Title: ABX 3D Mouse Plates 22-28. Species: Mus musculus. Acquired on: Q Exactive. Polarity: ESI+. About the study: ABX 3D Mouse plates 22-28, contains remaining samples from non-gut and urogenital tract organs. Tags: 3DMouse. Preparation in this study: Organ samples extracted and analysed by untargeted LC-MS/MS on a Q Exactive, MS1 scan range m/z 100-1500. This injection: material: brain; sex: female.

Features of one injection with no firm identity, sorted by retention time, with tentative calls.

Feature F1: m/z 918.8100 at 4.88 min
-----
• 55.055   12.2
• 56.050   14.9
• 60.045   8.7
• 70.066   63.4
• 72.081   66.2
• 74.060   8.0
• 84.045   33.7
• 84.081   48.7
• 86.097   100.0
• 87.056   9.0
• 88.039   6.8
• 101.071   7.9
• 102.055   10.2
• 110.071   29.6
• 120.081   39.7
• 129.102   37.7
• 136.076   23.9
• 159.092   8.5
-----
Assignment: Fragments with one fitting formula: 159.092 C10H11N2+, 136.076 C8H10NO+, 129.102 C6H13N2O+, 120.081 C8H10N+, 110.071 C5H8N3+, 102.055 C4H8NO2+, 101.071 C4H9N2O+, 88.039 C3H6NO2+, 87.056 C3H7N2O+, 86.097 C5H12N+, 84.081 C5H10N+, 84.045 C4H6NO+, 74.060 C3H8NO+, 72.081 C4H10N+, 70.066 C4H8N+, 60.045 C2H6NO+, 56.050 C3H6N+, 55.055 C4H7+. Often a marker: 136.076 (tyrosine immonium), 120.081 (phenylalanine immonium), 110.071 (histidine immonium); isomers are possible.

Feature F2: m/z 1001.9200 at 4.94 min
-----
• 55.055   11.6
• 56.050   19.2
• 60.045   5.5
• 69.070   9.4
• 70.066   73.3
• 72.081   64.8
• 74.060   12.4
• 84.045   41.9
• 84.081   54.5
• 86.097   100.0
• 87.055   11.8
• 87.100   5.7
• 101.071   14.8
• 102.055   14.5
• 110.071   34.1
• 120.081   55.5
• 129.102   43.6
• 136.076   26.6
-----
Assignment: Fragments with one fitting formula: 136.076 C8H10NO+, 129.102 C6H13N2O+, 120.081 C8H10N+, 102.055 C4H8NO2+, 101.071 C4H9N2O+, 87.055 C3H7N2O+, 86.097 C5H12N+, 84.081 C5H10N+, 84.045 C4H6NO+, 74.060 C3H8NO+, 72.081 C4H10N+, 70.066 C4H8N+, 69.070 C5H9+, 60.045 C2H6NO+, 56.050 C3H6N+, 55.055 C4H7+. Often a marker: 136.076 (tyrosine immonium), 120.081 (phenylalanine immonium), 86.097 (leucine or isoleucine immonium); isomers are possible.

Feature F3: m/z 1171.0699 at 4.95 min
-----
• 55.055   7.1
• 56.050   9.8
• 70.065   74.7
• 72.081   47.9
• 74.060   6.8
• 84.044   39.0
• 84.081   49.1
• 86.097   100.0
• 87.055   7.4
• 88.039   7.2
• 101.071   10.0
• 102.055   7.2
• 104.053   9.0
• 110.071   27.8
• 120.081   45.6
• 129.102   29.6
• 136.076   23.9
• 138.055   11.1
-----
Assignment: Fragments with one fitting formula: 138.055 C7H8NO2+, 136.076 C8H10NO+, 120.081 C8H10N+, 110.071 C5H8N3+, 102.055 C4H8NO2+, 101.071 C4H9N2O+, 88.039 C3H6NO2+, 87.055 C3H7N2O+, 86.097 C5H12N+, 84.081 C5H10N+, 84.044 C4H6NO+, 74.060 C3H8NO+, 72.081 C4H10N+, 70.065 C4H8N+, 56.050 C3H6N+, 55.055 C4H7+. Often a marker: 136.076 (tyrosine immonium), 120.081 (phenylalanine immonium), 110.071 (histidine immonium); isomers are possible.

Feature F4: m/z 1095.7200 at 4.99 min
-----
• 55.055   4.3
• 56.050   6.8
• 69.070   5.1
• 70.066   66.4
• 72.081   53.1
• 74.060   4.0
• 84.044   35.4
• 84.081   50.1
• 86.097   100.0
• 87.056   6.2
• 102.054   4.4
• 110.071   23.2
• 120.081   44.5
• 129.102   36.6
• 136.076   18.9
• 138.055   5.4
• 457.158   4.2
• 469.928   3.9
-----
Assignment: Fragments with one fitting formula: 138.055 C7H8NO2+, 136.076 C8H10NO+, 129.102 C6H13N2O+, 120.081 C8H10N+, 110.071 C5H8N3+, 87.056 C3H7N2O+, 86.097 C5H12N+, 84.081 C5H10N+, 84.044 C4H6NO+, 72.081 C4H10N+, 70.066 C4H8N+, 69.070 C5H9+, 56.050 C3H6N+. Often a marker: 136.076 (tyrosine immonium), 120.081 (phenylalanine immonium), 110.071 (histidine immonium); isomers are possible.

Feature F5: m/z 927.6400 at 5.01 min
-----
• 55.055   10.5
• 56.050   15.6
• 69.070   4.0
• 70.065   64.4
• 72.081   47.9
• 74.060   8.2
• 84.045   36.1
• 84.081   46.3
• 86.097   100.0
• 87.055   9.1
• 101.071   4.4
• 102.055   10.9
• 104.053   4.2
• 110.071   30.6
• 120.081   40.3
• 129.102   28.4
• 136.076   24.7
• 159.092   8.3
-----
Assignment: Fragments with one fitting formula: 159.092 C10H11N2+, 136.076 C8H10NO+, 129.102 C6H13N2O+, 120.081 C8H10N+, 102.055 C4H8NO2+, 87.055 C3H7N2O+, 86.097 C5H12N+, 84.081 C5H10N+, 84.045 C4H6NO+, 74.060 C3H8NO+, 72.081 C4H10N+, 70.065 C4H8N+, 56.050 C3H6N+, 55.055 C4H7+. Often a marker: 136.076 (tyrosine immonium), 120.081 (phenylalanine immonium), 86.097 (leucine or isoleucine immonium); isomers are possible.

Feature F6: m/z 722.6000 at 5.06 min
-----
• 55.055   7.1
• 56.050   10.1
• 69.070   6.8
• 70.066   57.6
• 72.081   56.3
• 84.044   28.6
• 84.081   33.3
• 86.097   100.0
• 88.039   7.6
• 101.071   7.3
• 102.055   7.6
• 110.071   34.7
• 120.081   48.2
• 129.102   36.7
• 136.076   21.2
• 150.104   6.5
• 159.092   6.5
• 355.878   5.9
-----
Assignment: Fragments with one fitting formula: 159.092 C10H11N2+, 136.076 C8H10NO+, 120.081 C8H10N+, 110.071 C5H8N3+, 102.055 C4H8NO2+, 101.071 C4H9N2O+, 88.039 C3H6NO2+, 86.097 C5H12N+, 84.081 C5H10N+, 84.044 C4H6NO+, 72.081 C4H10N+, 70.066 C4H8N+, 69.070 C5H9+, 56.050 C3H6N+, 55.055 C4H7+. Often a marker: 136.076 (tyrosine immonium), 120.081 (phenylalanine immonium), 110.071 (histidine immonium); isomers are possible.

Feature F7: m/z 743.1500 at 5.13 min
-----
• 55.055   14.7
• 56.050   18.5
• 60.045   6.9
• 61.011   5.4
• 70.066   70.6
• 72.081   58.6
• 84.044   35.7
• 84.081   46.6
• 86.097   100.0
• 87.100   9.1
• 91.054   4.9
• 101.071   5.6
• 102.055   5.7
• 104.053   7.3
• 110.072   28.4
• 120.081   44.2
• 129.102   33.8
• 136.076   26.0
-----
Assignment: Fragments with one fitting formula: 136.076 C8H10NO+, 120.081 C8H10N+, 102.055 C4H8NO2+, 101.071 C4H9N2O+, 86.097 C5H12N+, 84.081 C5H10N+, 84.044 C4H6NO+, 72.081 C4H10N+, 70.066 C4H8N+, 60.045 C2H6NO+, 56.050 C3H6N+, 55.055 C4H7+. Often a marker: 136.076 (tyrosine immonium), 120.081 (phenylalanine immonium), 86.097 (leucine or isoleucine immonium); isomers are possible.

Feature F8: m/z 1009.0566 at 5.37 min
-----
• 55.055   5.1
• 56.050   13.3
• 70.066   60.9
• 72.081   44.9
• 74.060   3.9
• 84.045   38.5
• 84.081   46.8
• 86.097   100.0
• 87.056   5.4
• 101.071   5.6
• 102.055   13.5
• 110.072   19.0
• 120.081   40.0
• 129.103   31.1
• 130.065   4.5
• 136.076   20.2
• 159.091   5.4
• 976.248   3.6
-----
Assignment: Fragments with one fitting formula: 159.091 C10H11N2+, 129.103 C6H13N2O+, 120.081 C8H10N+, 102.055 C4H8NO2+, 101.071 C4H9N2O+, 87.056 C3H7N2O+, 86.097 C5H12N+, 84.081 C5H10N+, 84.045 C4H6NO+, 72.081 C4H10N+, 70.066 C4H8N+, 56.050 C3H6N+, 55.055 C4H7+. Often a marker: 120.081 (phenylalanine immonium), 86.097 (leucine or isoleucine immonium), 84.081 (lysine or pipecolate immonium); isomers are possible.
